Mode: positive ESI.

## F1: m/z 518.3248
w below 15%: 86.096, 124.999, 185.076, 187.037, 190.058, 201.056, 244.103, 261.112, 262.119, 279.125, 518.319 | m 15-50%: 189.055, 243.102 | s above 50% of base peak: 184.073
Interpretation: Probably LPC 18:3, C26H48NO7P, as [M+H]+. tR 6.4 min.
Peak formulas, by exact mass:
- 124.999 = C2H6O4P+
- 184.073 = C5H15NO4P+
- 189.055 = C11H9O3+
- 243.102 = C15H15O3+
- 261.112 = C15H17O4+
- 518.319 = precursor

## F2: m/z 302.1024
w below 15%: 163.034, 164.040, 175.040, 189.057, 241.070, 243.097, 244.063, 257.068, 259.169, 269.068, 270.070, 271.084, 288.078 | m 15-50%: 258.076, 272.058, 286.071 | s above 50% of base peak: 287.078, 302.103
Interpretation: Likely formula C16H15NO5 ([M+H]+, ion C16H16NO5+). A better scan would help confirm this. tR 5.8 min.
Structure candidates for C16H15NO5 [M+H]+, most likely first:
- Citpressine I, COc1cc(O)c2c(=O)c3ccc(O)c(OC)c3n(C)c2c1 (29%)
- grandisine I, COc1cc(O)c2c(=O)c3ccc(OC)c(O)c3n(C)c2c1 (8%)
- other (63%)
Peak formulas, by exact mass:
- 258.076 = C14H12NO4+
- 269.068 = C15H11NO4+•
- 286.071 = C15H12NO5+
- 287.078 = C15H13NO5+•
- 302.103 = precursor

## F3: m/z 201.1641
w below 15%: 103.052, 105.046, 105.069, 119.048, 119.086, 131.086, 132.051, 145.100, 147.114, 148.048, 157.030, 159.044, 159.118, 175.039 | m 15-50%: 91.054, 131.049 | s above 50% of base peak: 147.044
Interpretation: Composition C15H21+; not identified further. A better scan would help confirm this. Some main peaks are unassigned, so the spectrum may be mixed. tR 6.7 min.

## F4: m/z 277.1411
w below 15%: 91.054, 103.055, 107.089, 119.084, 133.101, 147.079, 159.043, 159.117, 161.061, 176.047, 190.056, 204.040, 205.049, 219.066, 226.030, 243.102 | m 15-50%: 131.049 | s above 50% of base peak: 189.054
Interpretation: Tentative composition C16H21O4+. tR 6.4 min.
Peak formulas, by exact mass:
- 91.054 = C7H7+
- 131.049 = C9H7O+
- 133.101 = C10H13+
- 159.043 = C10H7O2+
- 159.117 = C12H15+
- 189.054 = C11H9O3+
- 205.049 = C11H9O4+
- 219.066 = C12H11O4+

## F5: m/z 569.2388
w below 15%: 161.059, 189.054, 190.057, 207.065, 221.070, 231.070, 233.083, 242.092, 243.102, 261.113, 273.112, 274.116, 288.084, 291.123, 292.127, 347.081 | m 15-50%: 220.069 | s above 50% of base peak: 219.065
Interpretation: Tentative composition C31H37O10+. tR 6.5 min.
Peak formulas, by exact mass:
- 189.054 = C11H9O3+
- 219.065 = C12H11O4+
- 243.102 = C15H15O3+
- 261.113 = C15H17O4+
- 273.112 = C16H17O4+
- 291.123 = C16H19O5+

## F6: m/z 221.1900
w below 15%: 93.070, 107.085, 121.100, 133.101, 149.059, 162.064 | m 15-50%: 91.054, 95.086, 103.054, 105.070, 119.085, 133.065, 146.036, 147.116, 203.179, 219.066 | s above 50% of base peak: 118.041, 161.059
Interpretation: Likely formula C15H24O ([M+H]+, ion C15H25O+). tR 5.6 min.

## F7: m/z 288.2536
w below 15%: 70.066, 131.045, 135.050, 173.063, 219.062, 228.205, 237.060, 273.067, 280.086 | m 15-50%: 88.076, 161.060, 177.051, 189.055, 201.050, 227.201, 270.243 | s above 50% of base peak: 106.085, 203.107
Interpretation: Tentatively Lauryl diethanolamide, CCCCCCCCCCCC(=O)N(CCO)CCO or a related isomer (C16H33NO3, [M+H]+). Class: Fatty Acyls. tR 6.3 min.
Structure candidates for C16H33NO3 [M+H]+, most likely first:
- Lauryl diethanolamide, CCCCCCCCCCCC(=O)N(CCO)CCO (56%)
- other (44%)
Peak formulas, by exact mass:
- 88.076 = C4H10NO+
- 106.085 = C4H12NO2+
- 227.201 = C14H27O2+
- 270.243 = C16H32NO2+

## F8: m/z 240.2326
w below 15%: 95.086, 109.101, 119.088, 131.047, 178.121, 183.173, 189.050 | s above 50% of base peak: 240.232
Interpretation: Tentative composition C15H30NO+. tR 5.7 min.

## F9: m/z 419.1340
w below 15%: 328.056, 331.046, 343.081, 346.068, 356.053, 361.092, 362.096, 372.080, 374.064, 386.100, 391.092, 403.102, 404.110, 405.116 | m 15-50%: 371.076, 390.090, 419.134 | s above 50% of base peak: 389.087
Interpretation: Tentatively 7-Hydroxy-3,3',4',5,6,8-hexamethoxyflavone, COc1ccc(-c2oc3c(OC)c(O)c(OC)c(OC)c3c(=O)c2OC)cc1OC or a related isomer (C21H22O9, [M+H]+). Class: Flavonoids. tR 6.5 min.
Structure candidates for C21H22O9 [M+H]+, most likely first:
- COc1ccc(-c2oc3c(OC)c(OC)c(OC)c(O)c3c(=O)c2OC)cc1OC (30%)
- Natsudaidain, COc1ccc(-c2oc3c(OC)c(OC)c(OC)c(OC)c3c(=O)c2O)cc1OC (7%)
- 7-Hydroxy-3,3',4',5,6,8-hexamethoxyflavone, COc1ccc(-c2oc3c(OC)c(O)c(OC)c(OC)c3c(=O)c2OC)cc1OC (5%)
- Gardenin A, COc1cc(-c2cc(=O)c3c(O)c(OC)c(OC)c(OC)c3o2)cc(OC)c1OC (3%)
- other (55%)
Peak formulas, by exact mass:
- 361.092 = C18H17O8+
- 371.076 = C19H15O8+
- 389.087 = C19H17O9+
- 403.102 = C20H19O9+
- 404.110 = C20H20O9+•
- 419.134 = precursor

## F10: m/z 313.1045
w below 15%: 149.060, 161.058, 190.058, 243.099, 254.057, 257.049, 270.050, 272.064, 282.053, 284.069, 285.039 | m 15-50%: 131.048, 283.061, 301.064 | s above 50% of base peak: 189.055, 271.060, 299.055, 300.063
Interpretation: Composition C16H18NaO5+; not identified further. A better scan would help confirm this. Some main peaks are unassigned, so the spectrum may be mixed. tR 5.6 min.

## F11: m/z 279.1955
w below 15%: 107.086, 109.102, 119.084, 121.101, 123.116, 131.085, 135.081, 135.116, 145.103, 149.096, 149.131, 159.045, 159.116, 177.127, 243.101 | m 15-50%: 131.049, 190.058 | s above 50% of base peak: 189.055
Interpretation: Tentative composition C17H27O3+. This spectrum alone may not be enough to confirm it. Some main peaks are unassigned, so the spectrum may be mixed. tR 6.2 min.

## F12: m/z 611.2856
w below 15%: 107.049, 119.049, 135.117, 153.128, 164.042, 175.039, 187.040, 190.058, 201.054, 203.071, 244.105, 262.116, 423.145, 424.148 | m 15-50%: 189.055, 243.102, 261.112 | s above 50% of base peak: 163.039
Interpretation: Likely formula C34H42O10 ([M+H]+, ion C34H43O10+). tR 5.8 min.
Peak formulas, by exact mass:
- 135.117 = C10H15+
- 153.128 = C10H17O+
- 163.039 = C9H7O3+
- 189.055 = C11H9O3+
- 243.102 = C15H15O3+
- 261.112 = C15H17O4+
- 423.145 = C24H23O7+

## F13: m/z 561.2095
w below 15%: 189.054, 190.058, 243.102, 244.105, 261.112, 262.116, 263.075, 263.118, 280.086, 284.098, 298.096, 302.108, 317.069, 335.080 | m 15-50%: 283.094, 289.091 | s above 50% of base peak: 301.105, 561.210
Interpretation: Likely formula C30H34O9 ([M+Na]+, ion C30H34NaO9+). tR 6.2 min.
Structure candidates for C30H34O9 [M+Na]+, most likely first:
- COc1ccc2c(c1CC(O)C(C)(C)O)OC1(C=C2)OC(Cc2c(OC)ccc3ccc(=O)oc23)C(C)(C)O1 (22%)
- COc1ccc2ccc(=O)oc2c1CC(OC(Cc1c(OC)ccc2ccc(=O)oc12)C(C)(C)O)C(C)(C)O (in silico) (7%)
- C=C(C(=O)OC1CC(=O)C(C2OC(=O)C(=C)C2CCC(C)=O)=C1C)C(C=C1C(=O)C=CC1(C)O)CCC(C)=O (6%)
- other (65%)
Peak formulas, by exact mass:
- 189.054 = C11H9O3+
- 261.112 = C15H17O4+
- 280.086 = C19H13NaO+•
- 283.094 = C15H16NaO4+
- 289.091 = C12H17O8+
- 301.105 = C15H18NaO5+
- 561.210 = precursor

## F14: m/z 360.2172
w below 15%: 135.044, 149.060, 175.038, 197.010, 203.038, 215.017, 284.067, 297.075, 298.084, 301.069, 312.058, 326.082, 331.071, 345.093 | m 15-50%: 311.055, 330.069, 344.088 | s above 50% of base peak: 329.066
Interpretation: Composition C21H30NO4+; not identified further. A better scan would help confirm this. Some main peaks are unassigned, so the spectrum may be mixed. tR 6.6 min.

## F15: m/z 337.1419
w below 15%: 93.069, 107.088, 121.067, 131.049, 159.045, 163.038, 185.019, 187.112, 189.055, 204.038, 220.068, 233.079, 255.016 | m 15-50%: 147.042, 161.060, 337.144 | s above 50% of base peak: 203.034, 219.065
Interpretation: Tentative composition C19H22NaO4+. A better scan would help confirm this. tR 6.4 min.
Peak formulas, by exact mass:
- 93.069 = C7H9+
- 131.049 = C9H7O+
- 147.042 = C7H8NaO2+
- 159.045 = C10H7O2+
- 161.060 = C10H9O2+
- 163.038 = C9H7O3+
- 187.112 = C13H15O+
- 189.055 = C11H9O3+
- 203.034 = C11H7O4+
- 219.065 = C12H11O4+
- 233.079 = C11H14NaO4+
- 337.144 = precursor

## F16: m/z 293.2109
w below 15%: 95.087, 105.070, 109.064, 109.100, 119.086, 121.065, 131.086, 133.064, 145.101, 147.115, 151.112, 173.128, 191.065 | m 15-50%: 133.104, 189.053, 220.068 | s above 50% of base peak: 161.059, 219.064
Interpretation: Low-mass fragments fit 145.101 C11H13+, 131.086 C10H11+, 121.065 C8H9O+, 105.070 C8H9+. No formula scored well. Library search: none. tR 6.6 min.

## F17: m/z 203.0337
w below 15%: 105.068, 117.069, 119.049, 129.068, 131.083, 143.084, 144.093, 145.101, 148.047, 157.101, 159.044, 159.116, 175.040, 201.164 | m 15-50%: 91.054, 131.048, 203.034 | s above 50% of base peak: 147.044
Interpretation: Likely formula C11H6O4 ([M+H]+, ion C11H7O4+). This spectrum alone may not be enough to confirm it. tR 6.8 min.
Structure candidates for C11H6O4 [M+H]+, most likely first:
- Xanthotoxol, O=c1ccc2cc3ccoc3c(O)c2o1 (23%)
- Bergaptol, O=c1ccc2c(O)c3ccoc3cc2o1 (6%)
- other (71%)
Peak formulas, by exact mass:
- 119.049 = C8H7O+
- 131.048 = C9H7O+
- 147.044 = C9H7O2+
- 159.044 = C10H7O2+
- 203.034 = precursor

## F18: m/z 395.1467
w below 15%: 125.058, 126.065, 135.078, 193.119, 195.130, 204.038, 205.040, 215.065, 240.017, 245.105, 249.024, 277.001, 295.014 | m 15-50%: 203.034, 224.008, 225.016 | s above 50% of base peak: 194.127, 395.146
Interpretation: Composition C21H24NaO6+; not identified further. tR 5.6 min.

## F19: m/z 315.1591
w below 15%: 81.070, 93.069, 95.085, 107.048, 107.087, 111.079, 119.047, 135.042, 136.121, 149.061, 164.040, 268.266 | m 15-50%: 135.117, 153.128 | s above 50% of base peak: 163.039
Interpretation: Likely formula C19H22O4 ([M+H]+, ion C19H23O4+). A better scan would help confirm this. tR 6.6 min.
Peak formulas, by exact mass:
- 81.070 = C6H9+
- 93.069 = C7H9+
- 107.048 = C7H7O+
- 135.117 = C10H15+
- 153.128 = C10H17O+
- 163.039 = C9H7O3+

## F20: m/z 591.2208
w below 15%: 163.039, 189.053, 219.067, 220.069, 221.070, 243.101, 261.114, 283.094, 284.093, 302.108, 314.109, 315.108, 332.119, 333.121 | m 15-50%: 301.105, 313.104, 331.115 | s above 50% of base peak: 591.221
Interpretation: Likely formula C31H36O10 ([M+Na]+, ion C31H36NaO10+). tR 6.5 min.
Peak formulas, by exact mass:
- 163.039 = C9H7O3+
- 189.053 = C11H9O3+
- 243.101 = C15H15O3+
- 283.094 = C15H16NaO4+
- 313.104 = C16H18NaO5+
- 331.115 = C16H20NaO6+
- 591.221 = precursor

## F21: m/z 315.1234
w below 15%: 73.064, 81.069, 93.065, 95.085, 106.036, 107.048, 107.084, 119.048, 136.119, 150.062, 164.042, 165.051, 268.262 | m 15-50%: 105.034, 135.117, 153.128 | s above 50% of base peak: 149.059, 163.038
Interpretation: Likely formula C18H18O5 ([M+H]+, ion C18H19O5+). tR 6.5 min.
Structure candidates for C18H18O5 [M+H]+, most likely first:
- Diethylene glycol dibenzoate, O=C(OCCOCCOC(=O)c1ccccc1)c1ccccc1 (13%)
- other (87%)
Peak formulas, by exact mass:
- 81.069 = C6H9+
- 105.034 = C7H5O+
- 119.048 = C8H7O+
- 135.117 = C10H15+
- 149.059 = C9H9O2+
- 163.038 = C9H7O3+

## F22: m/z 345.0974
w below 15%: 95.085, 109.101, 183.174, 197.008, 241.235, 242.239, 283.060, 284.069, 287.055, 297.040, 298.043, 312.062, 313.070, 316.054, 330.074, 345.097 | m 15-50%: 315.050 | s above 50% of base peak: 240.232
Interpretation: Composition C18H17O7+; not identified further. Some main peaks are unassigned, so the spectrum may be mixed. tR 5.7 min.

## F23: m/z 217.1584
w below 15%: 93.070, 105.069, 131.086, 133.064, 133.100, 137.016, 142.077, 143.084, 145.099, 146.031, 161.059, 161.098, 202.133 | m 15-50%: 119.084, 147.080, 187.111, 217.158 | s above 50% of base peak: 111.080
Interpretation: Likely formula C15H20O ([M+H]+, ion C15H21O+). tR 6.6 min.
Structure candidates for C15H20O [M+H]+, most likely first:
- CC1=C2C=C(C(C)C)C=CC2(C)CCC1=O (in silico) (11%)
- CC(C)=C1C=CC2=CC(=O)CC(C)C2(C)C1 (3%)
- other (86%)
Peak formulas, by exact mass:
- 93.070 = C7H9+
- 105.069 = C8H9+
- 111.080 = C7H11O+
- 119.084 = C9H11+
- 131.086 = C10H11+
- 133.100 = C10H13+
- 147.080 = C10H11O+
- 187.111 = C13H15O+
- 217.158 = precursor

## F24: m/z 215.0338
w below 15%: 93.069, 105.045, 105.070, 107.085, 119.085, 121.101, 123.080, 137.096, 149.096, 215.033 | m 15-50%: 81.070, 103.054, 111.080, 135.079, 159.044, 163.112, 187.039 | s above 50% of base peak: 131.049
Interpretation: Likely formula C12H6O4 ([M+H]+, ion C12H7O4+). tR 6.7 min.

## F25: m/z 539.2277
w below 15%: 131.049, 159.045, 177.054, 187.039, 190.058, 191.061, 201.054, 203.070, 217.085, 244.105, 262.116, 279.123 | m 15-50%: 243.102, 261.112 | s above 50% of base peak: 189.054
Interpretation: Tentative composition C30H35O9+. tR 6.3 min.
Structure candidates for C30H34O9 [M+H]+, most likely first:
- COc1ccc2ccc(=O)oc2c1CC(OC(Cc1c(OC)ccc2ccc(=O)oc12)C(C)(C)O)C(C)(C)O (in silico) (11%)
- COc1ccc2c(c1CC(O)C(C)(C)O)OC1(C=C2)OC(Cc2c(OC)ccc3ccc(=O)oc23)C(C)(C)O1 (6%)
- other (83%)
Peak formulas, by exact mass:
- 189.054 = C11H9O3+
- 243.102 = C15H15O3+
- 261.112 = C15H17O4+

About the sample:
Source given for the study: food metagenome
Acquired on: maXis
Method: dilution 1x
Extract: ethanol
Title: GFOP - Food - Plate16 fruit/veg
